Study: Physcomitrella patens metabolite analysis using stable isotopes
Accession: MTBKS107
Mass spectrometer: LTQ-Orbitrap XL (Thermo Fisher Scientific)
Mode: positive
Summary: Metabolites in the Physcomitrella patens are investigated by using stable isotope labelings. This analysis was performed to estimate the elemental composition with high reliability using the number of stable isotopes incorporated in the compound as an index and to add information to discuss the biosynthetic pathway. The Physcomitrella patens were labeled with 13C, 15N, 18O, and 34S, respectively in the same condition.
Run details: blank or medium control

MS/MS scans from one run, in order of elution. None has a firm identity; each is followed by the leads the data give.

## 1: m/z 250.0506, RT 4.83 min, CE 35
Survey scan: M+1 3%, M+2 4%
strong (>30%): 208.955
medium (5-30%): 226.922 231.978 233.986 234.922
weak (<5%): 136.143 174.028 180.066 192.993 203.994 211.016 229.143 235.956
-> Likely inorganic or metal-containing ion. This scan alone may not settle the call.

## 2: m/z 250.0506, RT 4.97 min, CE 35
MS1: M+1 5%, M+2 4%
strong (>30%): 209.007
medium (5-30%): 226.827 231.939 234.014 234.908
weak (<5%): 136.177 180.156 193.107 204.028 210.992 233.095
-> Likely inorganic or metal-containing ion. This scan alone may not settle the call.

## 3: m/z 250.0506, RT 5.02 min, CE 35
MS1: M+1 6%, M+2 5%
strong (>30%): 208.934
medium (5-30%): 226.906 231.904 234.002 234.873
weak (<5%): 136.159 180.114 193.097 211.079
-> Likely inorganic or metal-containing ion. This scan alone may not settle the call.

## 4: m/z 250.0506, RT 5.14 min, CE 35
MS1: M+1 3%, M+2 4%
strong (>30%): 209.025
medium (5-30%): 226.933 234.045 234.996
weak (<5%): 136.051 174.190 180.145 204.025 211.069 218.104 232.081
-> Likely inorganic or metal-containing ion. This scan alone may not settle the call.

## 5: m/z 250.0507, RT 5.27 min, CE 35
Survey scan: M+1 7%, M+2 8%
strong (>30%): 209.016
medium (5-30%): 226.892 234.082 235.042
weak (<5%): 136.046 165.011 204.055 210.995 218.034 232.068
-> Likely inorganic or metal-containing ion. This scan alone may not settle the call.

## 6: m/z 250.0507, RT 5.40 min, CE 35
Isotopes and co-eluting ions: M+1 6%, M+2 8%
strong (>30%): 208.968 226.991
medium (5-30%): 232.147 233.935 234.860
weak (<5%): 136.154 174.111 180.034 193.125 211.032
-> Likely inorganic or metal-containing ion. This scan alone may not settle the call.

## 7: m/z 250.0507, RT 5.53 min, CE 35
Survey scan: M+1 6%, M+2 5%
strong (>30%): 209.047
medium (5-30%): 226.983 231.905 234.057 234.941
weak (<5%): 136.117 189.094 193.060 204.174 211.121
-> Likely inorganic or metal-containing ion. This scan alone may not settle the call.

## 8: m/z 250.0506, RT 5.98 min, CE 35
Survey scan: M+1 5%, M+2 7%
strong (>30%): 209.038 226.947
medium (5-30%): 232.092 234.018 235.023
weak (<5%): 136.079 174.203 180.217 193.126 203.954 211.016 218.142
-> Likely inorganic or metal-containing ion. This scan alone may not settle the call.

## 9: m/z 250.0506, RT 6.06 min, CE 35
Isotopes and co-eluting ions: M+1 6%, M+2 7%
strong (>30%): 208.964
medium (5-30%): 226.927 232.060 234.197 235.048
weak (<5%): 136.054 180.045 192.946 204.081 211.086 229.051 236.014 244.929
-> Likely inorganic or metal-containing ion. This scan alone may not settle the call.

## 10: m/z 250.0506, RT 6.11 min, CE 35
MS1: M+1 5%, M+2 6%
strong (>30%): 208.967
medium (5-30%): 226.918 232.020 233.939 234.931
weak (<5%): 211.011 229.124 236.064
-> Likely inorganic or metal-containing ion. This scan alone may not settle the call.

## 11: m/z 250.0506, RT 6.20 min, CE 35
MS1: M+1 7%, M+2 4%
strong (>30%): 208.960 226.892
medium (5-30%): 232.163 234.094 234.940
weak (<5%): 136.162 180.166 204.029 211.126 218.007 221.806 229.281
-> Likely inorganic or metal-containing ion. This scan alone may not settle the call.

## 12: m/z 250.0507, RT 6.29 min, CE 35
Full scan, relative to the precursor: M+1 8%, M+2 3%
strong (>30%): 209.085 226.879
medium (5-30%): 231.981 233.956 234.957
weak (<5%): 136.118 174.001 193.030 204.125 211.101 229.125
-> Likely inorganic or metal-containing ion. This scan alone may not settle the call.

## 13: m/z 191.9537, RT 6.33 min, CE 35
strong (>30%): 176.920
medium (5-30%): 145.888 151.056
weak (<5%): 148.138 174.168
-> Likely inorganic or metal-containing ion.

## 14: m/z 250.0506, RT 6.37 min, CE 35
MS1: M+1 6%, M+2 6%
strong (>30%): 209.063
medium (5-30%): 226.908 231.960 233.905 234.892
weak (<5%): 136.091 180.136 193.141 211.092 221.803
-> Likely inorganic or metal-containing ion. This scan alone may not settle the call.

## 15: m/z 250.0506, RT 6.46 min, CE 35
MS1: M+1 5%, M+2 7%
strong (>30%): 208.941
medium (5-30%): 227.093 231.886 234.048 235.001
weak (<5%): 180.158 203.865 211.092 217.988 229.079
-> Likely inorganic or metal-containing ion. This scan alone may not settle the call.

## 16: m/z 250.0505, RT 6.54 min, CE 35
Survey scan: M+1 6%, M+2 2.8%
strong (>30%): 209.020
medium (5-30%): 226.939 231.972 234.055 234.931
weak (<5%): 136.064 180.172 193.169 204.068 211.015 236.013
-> Likely inorganic or metal-containing ion. This scan alone may not settle the call.

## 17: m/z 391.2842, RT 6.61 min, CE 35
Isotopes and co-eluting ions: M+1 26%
strong (>30%): 149.023 [C8H5O3+] 278.973
medium (5-30%): 150.014 166.981
weak (<5%): 168.038 280.013 298.221 327.941 343.808 344.852 346.714 348.849 349.798 371.793 373.128
-> Tentative composition C24H39O4+.

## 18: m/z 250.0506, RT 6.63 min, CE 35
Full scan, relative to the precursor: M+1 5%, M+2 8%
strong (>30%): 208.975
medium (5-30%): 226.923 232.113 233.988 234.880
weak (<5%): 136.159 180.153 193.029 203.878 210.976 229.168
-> Likely inorganic or metal-containing ion.

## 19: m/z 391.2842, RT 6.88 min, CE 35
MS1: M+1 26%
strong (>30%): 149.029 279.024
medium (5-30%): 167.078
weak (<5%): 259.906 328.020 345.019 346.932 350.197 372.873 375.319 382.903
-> Tentative composition C24H39O4+. Much of the strong signal is not assigned to this ion.
